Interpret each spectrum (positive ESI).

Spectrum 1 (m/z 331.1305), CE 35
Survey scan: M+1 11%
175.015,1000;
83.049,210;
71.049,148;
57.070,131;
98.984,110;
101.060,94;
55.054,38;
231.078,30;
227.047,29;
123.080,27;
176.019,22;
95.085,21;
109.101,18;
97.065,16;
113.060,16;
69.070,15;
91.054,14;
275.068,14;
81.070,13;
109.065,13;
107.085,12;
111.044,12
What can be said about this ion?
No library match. Candidate ion formulas, none certain: C15H24O6P+ (score 0.81, explains 93%); C20H20NaO3+ (score 0.12, explains 90%). Top candidate: [M+H]+ of C15H23O6P. Under C15H24O6P+: assigned ions: 175.015 C6H8O4P+, 101.060 C5H9O2+, 98.984 H4O4P+, 83.049 C5H7O+, 71.049 C4H7O+, 57.070 C4H9+. RT 13.5 min.

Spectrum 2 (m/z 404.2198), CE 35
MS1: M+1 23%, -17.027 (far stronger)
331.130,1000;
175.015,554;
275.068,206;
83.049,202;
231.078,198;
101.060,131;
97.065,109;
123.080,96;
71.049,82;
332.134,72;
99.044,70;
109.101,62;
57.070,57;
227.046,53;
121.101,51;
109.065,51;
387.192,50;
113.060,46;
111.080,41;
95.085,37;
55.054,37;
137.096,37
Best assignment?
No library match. Candidate ion formulas, none certain: C19H35NO6P+ (score 0.44, explains 93%). Fragments with one fitting formula: 123.080 C8H11O+, 121.101 C9H13+, 109.101 C8H13+, 109.065 C7H9O+, 101.060 C5H9O2+, 99.044 C5H7O2+, 97.065 C6H9O+, 83.049 C5H7O+, 71.049 C4H7O+, 57.070 C4H9+. RT 13.5 min.

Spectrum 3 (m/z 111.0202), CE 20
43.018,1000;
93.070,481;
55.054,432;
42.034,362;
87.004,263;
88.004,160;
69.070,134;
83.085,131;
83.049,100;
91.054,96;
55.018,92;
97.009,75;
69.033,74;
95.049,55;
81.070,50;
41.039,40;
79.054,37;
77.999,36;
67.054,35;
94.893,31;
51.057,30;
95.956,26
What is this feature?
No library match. No confident formula. Fragments with one fitting formula: 55.018 C3H3O+, 43.018 C2H3O+. RT 13.5 min.

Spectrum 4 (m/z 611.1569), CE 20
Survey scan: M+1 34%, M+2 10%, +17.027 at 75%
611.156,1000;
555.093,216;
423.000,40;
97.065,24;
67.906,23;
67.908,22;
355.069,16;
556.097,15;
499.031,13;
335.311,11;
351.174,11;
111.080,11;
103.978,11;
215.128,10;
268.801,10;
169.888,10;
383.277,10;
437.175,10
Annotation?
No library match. No confident formula. Neutral losses: C4H8 to 555.093. Fragments with one fitting formula: 111.080 C7H11O+, 97.065 C6H9O+. RT 13.6 min.

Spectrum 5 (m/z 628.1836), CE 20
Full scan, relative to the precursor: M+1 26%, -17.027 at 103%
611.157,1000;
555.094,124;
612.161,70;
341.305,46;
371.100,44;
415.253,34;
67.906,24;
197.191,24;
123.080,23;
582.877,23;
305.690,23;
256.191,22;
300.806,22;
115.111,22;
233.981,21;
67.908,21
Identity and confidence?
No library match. No confident formula. Neutral losses: NH3 to 611.157. RT 13.7 min.

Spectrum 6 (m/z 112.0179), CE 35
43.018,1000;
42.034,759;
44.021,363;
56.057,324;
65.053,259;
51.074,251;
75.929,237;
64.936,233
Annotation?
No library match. No confident formula. RT 13.7 min.

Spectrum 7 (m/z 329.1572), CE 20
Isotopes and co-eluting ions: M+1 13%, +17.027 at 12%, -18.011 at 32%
98.984,1000;
329.157,914 [C14H26NaO7+ precursor];
137.057,574 [C6H10NaO2+];
183.063,456 [C7H12NaO4+];
255.120,376 [C11H20NaO5+];
197.078,307 [C8H14NaO4+];
181.083,263 [C8H14NaO3+];
123.041,261 [C5H8NaO2+];
174.992,251;
97.065,150 [C6H9O+];
123.080,147 [C8H11O+];
176.989,142;
113.060,128 [C6H9O2+];
138.065,95;
99.044,94 [C5H7O2+];
109.101,92 [C8H13+];
80.023,91;
123.117,79 [C9H15+];
69.070,74 [C5H9+];
95.047,72 [C4H8NaO+];
83.085,72 [C6H11+];
111.080,58 [C7H11O+]
Best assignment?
Ion formula probably C14H26NaO7+. This spectrum alone may not be enough to confirm it. Confidence 0.62. RT 13.7 min.

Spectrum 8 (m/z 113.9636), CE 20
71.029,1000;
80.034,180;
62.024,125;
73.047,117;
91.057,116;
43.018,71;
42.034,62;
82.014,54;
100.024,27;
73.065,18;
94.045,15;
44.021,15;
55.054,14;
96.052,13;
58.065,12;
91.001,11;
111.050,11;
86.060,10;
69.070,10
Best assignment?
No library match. No confident formula. RT 13.7 min.

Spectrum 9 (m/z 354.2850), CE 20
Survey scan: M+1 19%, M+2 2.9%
103.075,1000 [C5H11O2+];
104.078,407;
59.049,70 [C3H7O+];
87.044,41 [C4H7O2+];
119.070,32;
163.133,22;
176.136,17;
164.136,14;
175.133,14;
60.052,13;
105.079,11;
123.080,11;
88.047,11;
120.073,10
Best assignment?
C17H40NO6+; most likely C17H36O6 as [M+NH4]+. No structure assigned. Class: Organooxygen compounds. This scan alone may not settle the call. Confidence 0.88. RT 13.8 min.
Structure candidates for C17H36O6 [M+NH4]+, most likely first: CCCCOCCOCCOCOCCOCCOCCCC: 0.38; something else: 0.62

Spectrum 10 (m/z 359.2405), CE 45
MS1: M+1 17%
359.241,1000 [C17H36NaO6+ precursor];
123.080,875 [C8H11O+];
97.065,868 [C6H9O+];
123.041,760;
109.065,720 [C7H9O+];
107.085,566 [C8H11+];
95.085,483 [C7H11+];
121.101,481 [C9H13+];
109.101,445 [C8H13+];
99.044,356 [C5H7O2+];
111.044,347 [C6H7O2+];
111.080,344 [C7H11O+];
133.101,322 [C10H13+];
67.054,319 [C5H7+];
93.070,312 [C7H9+];
83.085,301 [C6H11+];
119.085,274 [C9H11+];
101.060,272 [C5H9O2+];
81.070,256 [C6H9+];
113.060,256 [C6H9O2+];
85.065,256 [C5H9O+];
69.070,253 [C5H9+]
What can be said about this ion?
C17H36NaO6+; most likely C17H36O6 as [M+Na]+. No structure assigned. Class: Organooxygen compounds. This ion alone may not settle the call. Confidence 0.88. RT 13.8 min.

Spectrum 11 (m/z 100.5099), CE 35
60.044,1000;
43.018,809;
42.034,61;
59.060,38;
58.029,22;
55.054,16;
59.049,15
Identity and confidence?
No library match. No confident formula. RT 13.8 min.

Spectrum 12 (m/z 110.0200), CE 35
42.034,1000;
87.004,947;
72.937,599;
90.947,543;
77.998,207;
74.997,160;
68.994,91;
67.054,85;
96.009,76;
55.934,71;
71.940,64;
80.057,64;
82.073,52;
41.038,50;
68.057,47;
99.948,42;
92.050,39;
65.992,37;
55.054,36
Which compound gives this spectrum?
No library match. No confident formula. Fragments with one fitting formula: 42.034 C2H4N+. RT 13.9 min.

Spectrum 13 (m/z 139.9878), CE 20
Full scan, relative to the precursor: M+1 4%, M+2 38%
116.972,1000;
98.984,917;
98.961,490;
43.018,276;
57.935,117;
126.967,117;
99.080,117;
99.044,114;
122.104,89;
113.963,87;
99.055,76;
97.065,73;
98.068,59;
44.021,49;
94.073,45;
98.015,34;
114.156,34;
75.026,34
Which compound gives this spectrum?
Likely inorganic or metal-containing ion. Confidence 0.80. RT 13.9 min.

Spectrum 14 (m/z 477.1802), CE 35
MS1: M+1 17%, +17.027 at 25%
337.023,1000 [C11H15O8P2+];
393.086,704 [C15H23O8P2+];
260.992,283 [C5H11O8P2+];
57.070,151 [C4H9+];
83.049,142 [C5H7O+];
338.026,66;
394.089,62;
147.117,60 [C11H15+];
123.041,41;
123.080,38;
289.024,38;
163.015,34;
421.117,34;
97.065,32;
255.120,31;
137.057,30;
109.101,25;
239.047,24;
95.085,23;
151.015,21;
449.148,21;
197.078,20
What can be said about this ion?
C21H35O8P2+; most likely C21H34O8P2 as [M+H]+. No structure assigned. Confidence 0.74. RT 13.9 min.
Structure candidates for C21H34O8P2 [M+H]+, most likely first: CCOP1(=O)OCC2(CO1)COP(=O)(Oc1ccc(C(C)(C)C)cc1C(C)(C)C)OC2 (in silico): 0.11; CCOP1(=O)OCC2(CO1)COP(=O)(Oc1c(C(C)(C)C)cccc1C(C)(C)C)OC2 (in silico): 0.04; something else: 0.85

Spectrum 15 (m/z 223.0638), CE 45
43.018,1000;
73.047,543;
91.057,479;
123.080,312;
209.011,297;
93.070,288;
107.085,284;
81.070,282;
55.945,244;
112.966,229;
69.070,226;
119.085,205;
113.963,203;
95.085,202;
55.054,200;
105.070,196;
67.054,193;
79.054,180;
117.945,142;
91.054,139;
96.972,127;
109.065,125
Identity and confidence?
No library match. No confident formula. Fragments with one fitting formula: 119.085 C9H11+, 109.065 C7H9O+, 107.085 C8H11+, 105.070 C8H9+, 95.085 C7H11+, 93.070 C7H9+, 91.054 C7H7+, 81.070 C6H9+, 79.054 C6H7+, 69.070 C5H9+, 67.054 C5H7+, 55.054 C4H7+, 43.018 C2H3O+. RT 13.9 min.

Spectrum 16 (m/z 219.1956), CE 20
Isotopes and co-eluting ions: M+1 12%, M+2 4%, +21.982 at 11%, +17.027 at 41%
45.033,1000 [C2H5O+];
89.059,894;
57.070,469 [C4H9+];
55.054,343 [C4H7+];
101.096,146 [C6H13O+];
83.085,139 [C6H11+];
107.070,130 [C4H11O3+];
145.122,33;
73.065,29;
42.034,26;
43.018,24;
163.132,24;
59.049,22;
159.116,15;
177.127,13;
123.080,12;
161.132,10
Identity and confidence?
Tentatively 1-[2-(2-butoxyethoxy)ethoxy]butane, CCCCOCCOCCOCCCC (C12H26O3, [M+H]+). Class: Organooxygen compounds. Confidence 0.64. RT 13.9 min.
Structure candidates for C12H26O3 [M+H]+, most likely first: 1-[2-(2-butoxyethoxy)ethoxy]butane, CCCCOCCOCCOCCCC: 0.64; something else: 0.36

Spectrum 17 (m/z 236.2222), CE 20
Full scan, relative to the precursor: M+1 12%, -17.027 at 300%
89.059,1000;
45.033,610 [C2H5O+];
57.070,255 [C4H9+ from *CCCC];
55.054,235 [C4H7+];
101.096,222 [C6H13O+ from *CCOCCCC];
145.122,212;
107.070,190 [C4H11O3+];
163.132,136 [C8H19O3+ from *OCCOCCOCCCC];
83.085,120 [C6H11+];
219.195,92 [C12H27O3+];
73.065,33;
59.049,20;
196.005,14;
43.018,11
Best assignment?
Likely 1-[2-(2-butoxyethoxy)ethoxy]butane, CCCCOCCOCCOCCCC (C12H26O3, [M+NH4]+). Class: Organooxygen compounds. Confidence 0.74. RT 13.9 min.
Structure candidates for C12H26O3 [M+NH4]+, most likely first: 1-[2-(2-butoxyethoxy)ethoxy]butane, CCCCOCCOCCOCCCC: 0.74; something else: 0.26

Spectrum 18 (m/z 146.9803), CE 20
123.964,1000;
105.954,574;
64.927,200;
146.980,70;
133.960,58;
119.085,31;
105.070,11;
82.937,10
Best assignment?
Likely inorganic or metal-containing ion. Confidence 0.80. RT 14.1 min.

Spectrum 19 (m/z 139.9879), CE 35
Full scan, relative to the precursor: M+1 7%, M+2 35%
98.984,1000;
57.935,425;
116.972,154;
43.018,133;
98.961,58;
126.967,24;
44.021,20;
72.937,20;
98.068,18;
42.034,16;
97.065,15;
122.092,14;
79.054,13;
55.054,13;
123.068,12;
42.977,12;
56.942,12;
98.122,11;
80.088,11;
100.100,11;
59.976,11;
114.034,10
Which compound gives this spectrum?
Likely inorganic or metal-containing ion. This scan alone may not settle the call. Confidence 0.78. RT 14.2 min.

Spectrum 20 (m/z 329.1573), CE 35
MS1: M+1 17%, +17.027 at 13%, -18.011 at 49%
98.984,1000;
123.041,317 [C5H8NaO2+];
183.063,253 [C7H12NaO4+];
97.065,162 [C6H9O+];
255.120,158 [C11H20NaO5+];
137.057,151 [C6H10NaO2+];
197.078,146 [C8H14NaO4+];
123.080,111 [C8H11O+];
181.084,110 [C8H14NaO3+];
109.101,103 [C8H13+];
111.080,100 [C7H11O+];
95.085,94 [C7H11+];
121.101,83 [C9H13+];
208.883,76;
113.059,70 [C6H9O2+];
69.070,66 [C5H9+];
123.117,64 [C9H15+];
125.021,61 [C4H6NaO3+];
80.023,59;
109.065,57 [C7H9O+];
137.096,57 [C9H13O+];
107.085,57 [C8H11+]
What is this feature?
C14H26NaO7+; most likely C14H26O7 as [M+Na]+. No structure assigned. This scan alone may not settle the call. Confidence 0.76. RT 14.2 min.

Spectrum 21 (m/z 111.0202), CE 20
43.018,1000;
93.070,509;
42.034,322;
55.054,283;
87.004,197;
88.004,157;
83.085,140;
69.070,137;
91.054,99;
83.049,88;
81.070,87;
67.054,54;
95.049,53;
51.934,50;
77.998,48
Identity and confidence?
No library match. No confident formula. Fragments with one fitting formula: 43.018 C2H3O+. RT 14.2 min.

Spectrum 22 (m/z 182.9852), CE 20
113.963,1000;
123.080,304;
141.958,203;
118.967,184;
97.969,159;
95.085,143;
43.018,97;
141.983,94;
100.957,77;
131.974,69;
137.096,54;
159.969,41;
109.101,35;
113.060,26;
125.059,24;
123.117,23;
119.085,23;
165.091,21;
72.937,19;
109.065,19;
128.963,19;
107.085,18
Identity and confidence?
Likely inorganic or metal-containing ion. Confidence 0.80. RT 14.2 min.

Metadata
Sample origin: Homo sapiens
Mass spectrometer: Thermo Orbitrap Fusion Lumos Tribrid
Study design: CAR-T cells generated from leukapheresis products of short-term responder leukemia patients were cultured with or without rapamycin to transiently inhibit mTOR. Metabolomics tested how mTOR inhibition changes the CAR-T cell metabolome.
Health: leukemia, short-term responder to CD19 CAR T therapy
Treatment: untreated control
Material: CAR-T cells
Method: reversed-phase positive mode
Study: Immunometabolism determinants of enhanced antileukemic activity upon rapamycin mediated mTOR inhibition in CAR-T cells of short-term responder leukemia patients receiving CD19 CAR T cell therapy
